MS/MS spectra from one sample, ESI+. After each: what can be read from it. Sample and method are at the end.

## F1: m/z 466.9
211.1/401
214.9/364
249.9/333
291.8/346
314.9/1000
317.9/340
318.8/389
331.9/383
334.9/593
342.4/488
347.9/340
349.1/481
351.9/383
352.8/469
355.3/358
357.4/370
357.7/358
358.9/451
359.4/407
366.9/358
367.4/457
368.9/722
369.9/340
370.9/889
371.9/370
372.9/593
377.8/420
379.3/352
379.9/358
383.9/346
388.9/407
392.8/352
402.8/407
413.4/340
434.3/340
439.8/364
Reads as inorganic or metal-containing ion. Confidence 0.65. Elutes at 2.3 min.

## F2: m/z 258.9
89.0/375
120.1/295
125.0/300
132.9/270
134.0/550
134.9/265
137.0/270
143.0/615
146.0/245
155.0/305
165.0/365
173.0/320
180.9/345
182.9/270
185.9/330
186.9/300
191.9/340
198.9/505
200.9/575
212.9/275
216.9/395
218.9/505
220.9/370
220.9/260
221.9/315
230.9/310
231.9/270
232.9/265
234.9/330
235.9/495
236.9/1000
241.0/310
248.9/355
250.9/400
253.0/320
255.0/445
Reads as inorganic or metal-containing ion. Confidence 0.65. Elutes at 2.3 min.

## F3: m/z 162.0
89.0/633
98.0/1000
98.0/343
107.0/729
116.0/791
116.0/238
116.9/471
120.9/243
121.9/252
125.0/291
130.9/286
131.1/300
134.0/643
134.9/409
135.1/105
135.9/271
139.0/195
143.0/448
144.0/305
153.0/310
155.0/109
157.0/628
Reads as inorganic or metal-containing ion. Confidence 0.65. Elutes at 2.3 min.

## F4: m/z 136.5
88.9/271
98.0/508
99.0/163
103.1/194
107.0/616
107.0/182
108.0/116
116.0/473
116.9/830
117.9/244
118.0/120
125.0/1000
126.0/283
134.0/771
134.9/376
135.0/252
Reads as inorganic or metal-containing ion. Confidence 0.80. Elutes at 2.4 min.

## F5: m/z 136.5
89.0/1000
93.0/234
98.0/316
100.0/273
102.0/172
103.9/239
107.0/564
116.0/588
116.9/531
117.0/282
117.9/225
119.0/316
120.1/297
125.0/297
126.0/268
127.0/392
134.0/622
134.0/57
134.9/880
Reads as inorganic or metal-containing ion. Confidence 0.80. Elutes at 2.4 min.

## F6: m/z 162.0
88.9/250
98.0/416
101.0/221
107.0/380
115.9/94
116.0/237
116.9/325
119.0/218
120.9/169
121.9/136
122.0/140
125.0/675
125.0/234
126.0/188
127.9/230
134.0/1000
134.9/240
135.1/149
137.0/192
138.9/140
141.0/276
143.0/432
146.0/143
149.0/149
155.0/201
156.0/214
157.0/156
Reads as inorganic or metal-containing ion. Confidence 0.80. Elutes at 2.6 min.

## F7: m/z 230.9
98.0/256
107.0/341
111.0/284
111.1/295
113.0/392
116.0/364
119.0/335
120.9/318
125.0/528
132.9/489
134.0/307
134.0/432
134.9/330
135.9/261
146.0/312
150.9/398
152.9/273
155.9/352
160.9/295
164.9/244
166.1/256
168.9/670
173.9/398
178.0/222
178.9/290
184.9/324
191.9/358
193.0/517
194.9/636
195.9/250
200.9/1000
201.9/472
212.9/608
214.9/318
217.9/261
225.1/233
Reads as inorganic or metal-containing ion. Confidence 0.65. Elutes at 2.4 min.

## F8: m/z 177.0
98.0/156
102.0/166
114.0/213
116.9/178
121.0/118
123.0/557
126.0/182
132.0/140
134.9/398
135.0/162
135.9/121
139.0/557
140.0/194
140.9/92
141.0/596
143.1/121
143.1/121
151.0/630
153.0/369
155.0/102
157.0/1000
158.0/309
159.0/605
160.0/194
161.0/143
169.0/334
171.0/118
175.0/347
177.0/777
Reads as inorganic or metal-containing ion. Confidence 0.65. Elutes at 2.4 min.

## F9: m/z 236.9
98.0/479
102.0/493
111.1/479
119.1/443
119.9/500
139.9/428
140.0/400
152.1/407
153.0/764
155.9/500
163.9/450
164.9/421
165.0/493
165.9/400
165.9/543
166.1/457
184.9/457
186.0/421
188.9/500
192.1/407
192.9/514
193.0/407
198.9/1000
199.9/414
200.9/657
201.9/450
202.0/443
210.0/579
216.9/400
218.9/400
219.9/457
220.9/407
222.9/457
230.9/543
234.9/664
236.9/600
Reads as inorganic or metal-containing ion. Confidence 0.65. Elutes at 2.6 min.

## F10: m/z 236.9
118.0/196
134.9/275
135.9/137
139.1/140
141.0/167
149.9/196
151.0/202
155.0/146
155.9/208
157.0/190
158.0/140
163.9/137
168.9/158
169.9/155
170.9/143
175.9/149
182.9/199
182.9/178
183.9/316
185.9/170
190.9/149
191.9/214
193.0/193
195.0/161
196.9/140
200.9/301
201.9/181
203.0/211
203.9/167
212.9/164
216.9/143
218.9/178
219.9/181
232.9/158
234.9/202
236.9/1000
Reads as inorganic or metal-containing ion. Confidence 0.65. Elutes at 2.5 min.

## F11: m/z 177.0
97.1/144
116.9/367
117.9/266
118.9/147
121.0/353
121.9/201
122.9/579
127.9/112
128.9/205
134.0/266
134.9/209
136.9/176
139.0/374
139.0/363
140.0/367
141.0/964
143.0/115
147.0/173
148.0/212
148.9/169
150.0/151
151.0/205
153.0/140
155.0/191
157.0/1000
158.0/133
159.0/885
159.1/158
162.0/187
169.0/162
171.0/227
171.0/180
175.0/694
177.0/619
Reads as inorganic or metal-containing ion. Confidence 0.65. Elutes at 2.2 min.

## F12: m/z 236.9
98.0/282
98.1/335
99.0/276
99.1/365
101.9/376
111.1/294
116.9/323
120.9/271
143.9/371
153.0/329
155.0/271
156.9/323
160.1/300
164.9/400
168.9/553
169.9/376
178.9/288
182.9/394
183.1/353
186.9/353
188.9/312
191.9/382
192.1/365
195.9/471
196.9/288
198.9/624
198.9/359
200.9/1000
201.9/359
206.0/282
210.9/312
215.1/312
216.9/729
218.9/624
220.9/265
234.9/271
Reads as inorganic or metal-containing ion. Confidence 0.65. Elutes at 2.5 min.

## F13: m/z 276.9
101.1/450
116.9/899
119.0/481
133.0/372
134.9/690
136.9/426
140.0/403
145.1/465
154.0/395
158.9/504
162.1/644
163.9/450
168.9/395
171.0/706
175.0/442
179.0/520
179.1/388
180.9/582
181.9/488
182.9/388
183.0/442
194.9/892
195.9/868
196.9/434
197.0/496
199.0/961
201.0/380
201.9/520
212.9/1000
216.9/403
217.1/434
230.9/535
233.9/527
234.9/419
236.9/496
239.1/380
Reads as inorganic or metal-containing ion. Confidence 0.65. Elutes at 2.4 min.

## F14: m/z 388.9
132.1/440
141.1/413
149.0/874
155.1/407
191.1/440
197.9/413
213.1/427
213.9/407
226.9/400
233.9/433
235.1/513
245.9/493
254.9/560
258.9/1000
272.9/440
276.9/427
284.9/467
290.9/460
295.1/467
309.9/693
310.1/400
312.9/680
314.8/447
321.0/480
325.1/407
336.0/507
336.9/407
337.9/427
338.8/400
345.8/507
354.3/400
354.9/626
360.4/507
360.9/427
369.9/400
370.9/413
Reads as inorganic or metal-containing ion. Confidence 0.65. Elutes at 2.3 min.

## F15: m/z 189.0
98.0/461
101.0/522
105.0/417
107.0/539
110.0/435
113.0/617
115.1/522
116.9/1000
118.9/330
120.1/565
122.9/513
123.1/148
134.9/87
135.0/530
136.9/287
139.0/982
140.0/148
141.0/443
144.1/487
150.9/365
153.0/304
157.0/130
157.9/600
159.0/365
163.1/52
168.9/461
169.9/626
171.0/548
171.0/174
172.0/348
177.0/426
Reads as inorganic or metal-containing ion. Confidence 0.65. Elutes at 2.3 min.

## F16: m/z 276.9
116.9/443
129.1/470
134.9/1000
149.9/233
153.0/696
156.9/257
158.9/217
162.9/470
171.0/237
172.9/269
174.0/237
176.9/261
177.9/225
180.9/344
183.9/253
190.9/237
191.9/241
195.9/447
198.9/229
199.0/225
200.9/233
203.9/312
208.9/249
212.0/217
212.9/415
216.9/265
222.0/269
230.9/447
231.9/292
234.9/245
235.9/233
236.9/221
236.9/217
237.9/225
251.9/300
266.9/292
Reads as inorganic or metal-containing ion. Confidence 0.65. Elutes at 2.3 min.

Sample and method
Sample origin: Homo sapiens
Mass spectrometer: maXis
Preparation in this study: Sputum extracted sequentially with ethyl acetate then methanol, dried, redissolved in methanol. Bruker maXis qTOF, water/acetonitrile gradient with 0.1% formic acid, positive mode data-dependent MS/MS.
Study design: Longitudinal sputum samples from a single cystic fibrosis patient over about four years, covering four pulmonary exacerbation events. The study asks whether lipids and other metabolites track exacerbation, treatment and stable states in this individual.
Sample: extract: ethyl acetate then methanol; clinical group: cystic fibrosis; method: maXis qTOF, positive mode; material: sputum
Data set: 4y longitudinal
Tags: cystic fibrosis, sputum
